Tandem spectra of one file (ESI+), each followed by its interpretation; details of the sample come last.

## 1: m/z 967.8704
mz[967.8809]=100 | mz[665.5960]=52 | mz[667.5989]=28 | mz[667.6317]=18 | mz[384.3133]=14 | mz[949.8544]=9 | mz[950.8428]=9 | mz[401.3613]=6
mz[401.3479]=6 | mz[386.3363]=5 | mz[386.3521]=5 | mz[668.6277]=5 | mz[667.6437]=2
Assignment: Ion formula probably C63H115O6+. Retention 737 s.
Peaks:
- 967.8809 C63H115O6+ (precursor)
- 949.8544 C63H113O5+ loss of H2O
- 667.6437 C46H83O2+
- 667.6317 C42H83O5+
- 667.5989 C45H79O3+
- 665.5960 C45H77O3+
- 401.3613 C24H49O4+

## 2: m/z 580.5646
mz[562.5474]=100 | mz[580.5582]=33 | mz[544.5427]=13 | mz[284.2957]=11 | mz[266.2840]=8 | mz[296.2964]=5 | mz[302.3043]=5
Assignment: The ion is C37H74NO3+. Retention 713 s.

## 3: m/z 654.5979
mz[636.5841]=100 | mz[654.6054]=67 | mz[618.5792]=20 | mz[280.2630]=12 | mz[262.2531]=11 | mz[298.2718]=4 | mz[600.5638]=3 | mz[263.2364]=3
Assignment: The ion is C40H80NO5+. Retention 735 s.

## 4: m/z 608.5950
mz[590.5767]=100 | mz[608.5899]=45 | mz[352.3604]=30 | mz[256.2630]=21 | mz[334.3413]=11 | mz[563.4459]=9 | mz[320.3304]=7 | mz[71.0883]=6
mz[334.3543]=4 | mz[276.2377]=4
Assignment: Ion formula probably C39H78NO3+. This scan alone may not settle the call. Retention 741 s.

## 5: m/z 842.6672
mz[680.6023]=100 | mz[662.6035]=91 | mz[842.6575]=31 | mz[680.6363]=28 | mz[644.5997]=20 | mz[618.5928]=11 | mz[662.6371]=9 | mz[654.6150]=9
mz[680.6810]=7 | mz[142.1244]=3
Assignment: A weak lead: HexCer 42:2;O4, C48H91NO10, [M+H]+. Retention 712 s.
Peaks:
- 680.6363 C46H82NO2+ loss of C2H10O8
- 680.6023 C45H78NO3+ loss of C3H14O7
- 644.5997 C42H78NO3+ loss of C6H14O7

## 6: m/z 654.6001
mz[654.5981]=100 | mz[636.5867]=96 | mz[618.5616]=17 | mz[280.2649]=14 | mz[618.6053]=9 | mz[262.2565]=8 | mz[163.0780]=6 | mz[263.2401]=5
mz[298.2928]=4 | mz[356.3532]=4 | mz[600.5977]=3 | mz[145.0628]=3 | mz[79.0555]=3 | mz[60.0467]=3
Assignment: A weak lead: Cer 40:1;O4, C40H79NO5, [M+H]+. Retention 738 s.
Peaks:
- 654.5981 C40H80NO5+ (precursor)
- 636.5867 C40H78NO4+ loss of H2O
- 280.2649 C18H34NO+
- 263.2401 C18H31O+
- 262.2565 C18H32N+

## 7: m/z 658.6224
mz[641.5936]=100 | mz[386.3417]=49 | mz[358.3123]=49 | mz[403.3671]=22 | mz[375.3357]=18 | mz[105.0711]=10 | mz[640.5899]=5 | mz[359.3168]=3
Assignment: Ion formula probably C42H80N3O2+. Retention 707 s.
Structure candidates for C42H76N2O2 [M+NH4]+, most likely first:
- CCCCCCCCCCCCCCCCCC(=O)NCc1cccc(CNC(=O)CCCCCCCCCCCCCCC)c1 (in silico) 0.20
- other 0.80
Peaks:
- 641.5936 C42H77N2O2+ loss of NH3
- 403.3671 C26H47N2O+
- 386.3417 C26H44NO+
- 375.3357 C24H43N2O+
- 358.3123 C24H40NO+
- 105.0711 C8H9+

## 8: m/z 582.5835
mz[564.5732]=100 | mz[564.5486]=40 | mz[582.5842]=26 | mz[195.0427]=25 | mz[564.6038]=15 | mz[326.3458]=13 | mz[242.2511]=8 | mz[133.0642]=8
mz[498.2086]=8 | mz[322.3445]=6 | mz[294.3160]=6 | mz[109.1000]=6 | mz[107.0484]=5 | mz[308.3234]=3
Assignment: Likely the lipid Cer 37:0;O2 (C37H75NO3, [M+H]+). Retention 737 s.
Peaks:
- 582.5842 C37H76NO3+ (precursor)
- 564.5732 C37H74NO2+ loss of H2O
- 326.3458 C21H44NO+
- 322.3445 C22H44N+
- 294.3160 C20H40N+
- 242.2511 C15H32NO+
- 109.1000 C8H13+
- 107.0484 C7H7O+

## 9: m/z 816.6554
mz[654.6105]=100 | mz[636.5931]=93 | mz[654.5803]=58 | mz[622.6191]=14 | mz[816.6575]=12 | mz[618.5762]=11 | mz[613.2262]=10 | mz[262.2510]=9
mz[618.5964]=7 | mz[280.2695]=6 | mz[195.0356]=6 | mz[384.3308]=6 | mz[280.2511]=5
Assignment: A weak lead: HexCer 40:1;O4, C46H89NO10, [M+H]+. Retention 711 s.
Peaks:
- 816.6575 C46H90NO10+ (precursor)
- 654.6105 C40H80NO5+ loss of C6H10O5
- 654.5803 C43H76NO3+ loss of C3H14O7
- 636.5931 C40H78NO4+ loss of C6H12O6
- 622.6191 C40H80NO3+ loss of C6H10O7
- 618.5964 C44H76N+ loss of C2H14O10
- 384.3308 C26H42NO+
- 262.2510 C18H32N+

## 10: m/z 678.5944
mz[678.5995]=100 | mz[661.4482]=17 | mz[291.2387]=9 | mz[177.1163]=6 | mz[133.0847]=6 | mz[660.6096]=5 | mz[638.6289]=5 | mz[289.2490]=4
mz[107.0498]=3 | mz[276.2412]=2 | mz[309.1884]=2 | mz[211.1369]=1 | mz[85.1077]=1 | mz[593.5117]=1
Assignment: Ion formula probably C40H81NNaO5+. Class: Sphingolipids. This ion alone may not settle the call. Retention 714 s.
Peaks:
- 678.5995 C40H81NNaO5+ (precursor)
- 593.5117 C35H70NaO5+ loss of C5H11N
- 289.2490 C18H34NaO+
- 107.0498 C7H7O+

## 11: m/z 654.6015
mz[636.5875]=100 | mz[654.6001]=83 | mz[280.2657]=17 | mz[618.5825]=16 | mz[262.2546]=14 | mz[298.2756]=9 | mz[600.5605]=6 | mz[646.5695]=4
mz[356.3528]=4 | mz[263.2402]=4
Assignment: A weak lead: Cer 40:1;O4, C40H79NO5, [M+H]+. Retention 734 s.
Peaks:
- 654.6001 C40H80NO5+ (precursor)
- 636.5875 C40H78NO4+ loss of H2O
- 618.5825 C40H76NO3+ loss of 2 H2O
- 600.5605 C36H74NO5+ loss of C4H6
- 356.3528 C22H46NO2+
- 298.2756 C18H36NO2+
- 280.2657 C18H34NO+
- 262.2546 C18H32N+

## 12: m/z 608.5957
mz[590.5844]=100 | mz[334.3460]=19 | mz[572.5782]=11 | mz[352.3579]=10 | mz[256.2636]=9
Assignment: A weak lead: Cer 39:1;O2, C39H77NO3, [M+H]+. Retention 743 s.
Peaks:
- 590.5844 C39H76NO2+ loss of H2O
- 572.5782 C39H74NO+ loss of 2 H2O
- 352.3579 C23H46NO+
- 334.3460 C23H44N+
- 256.2636 C16H34NO+

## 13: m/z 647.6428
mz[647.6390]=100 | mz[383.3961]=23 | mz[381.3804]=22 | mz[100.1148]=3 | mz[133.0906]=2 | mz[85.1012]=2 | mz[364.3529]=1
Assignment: Ion formula probably C42H83N2O2+. This scan alone may not settle the call. Retention 708 s.

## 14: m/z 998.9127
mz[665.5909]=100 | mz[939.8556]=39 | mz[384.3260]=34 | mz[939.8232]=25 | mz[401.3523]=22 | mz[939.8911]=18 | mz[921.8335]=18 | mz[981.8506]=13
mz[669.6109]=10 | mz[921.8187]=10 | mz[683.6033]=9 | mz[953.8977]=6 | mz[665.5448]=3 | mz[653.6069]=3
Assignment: Ion formula probably C64H120NO6+. This scan alone may not settle the call. Retention 742 s.
Peaks:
- 953.8977 C63H117O5+ loss of CH3NO
- 921.8335 C61H109O5+ loss of C3H11NO
- 921.8187 C61H109O5+ loss of C3H11NO
- 683.6033 C45H79O4+
- 669.6109 C41H81O6+
- 384.3260 C26H42NO+

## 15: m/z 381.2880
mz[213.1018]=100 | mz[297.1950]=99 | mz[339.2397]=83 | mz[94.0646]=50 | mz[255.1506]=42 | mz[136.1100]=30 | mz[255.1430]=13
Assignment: [M+H]+ of C25H36N2O; a weak lead is 1,3-bis[2,6-di(propan-2-yl)phenyl]urea, CC(C)c1cccc(C(C)C)c1NC(=O)Nc1c(C(C)C)cccc1C(C)C or something close to it. Retention 737 s.
Structure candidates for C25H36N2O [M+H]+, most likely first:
- 1,3-bis[2,6-di(propan-2-yl)phenyl]urea, CC(C)c1cccc(C(C)C)c1NC(=O)Nc1c(C(C)C)cccc1C(C)C 0.37
- other 0.63
Peaks:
- 297.1950 C19H25N2O+ loss of C6H12
- 255.1506 C16H19N2O+ loss of C9H18
- 213.1018 C13H13N2O+ loss of C12H24
- 94.0646 C6H8N+

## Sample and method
Instrument: TripleTOF 5600
This injection: method: positive mode, TripleTOF 5600; run type: pooled QC
Dataset: Nitrogen deposition soil samples
Tags: untargeted soil metabolomics
Repository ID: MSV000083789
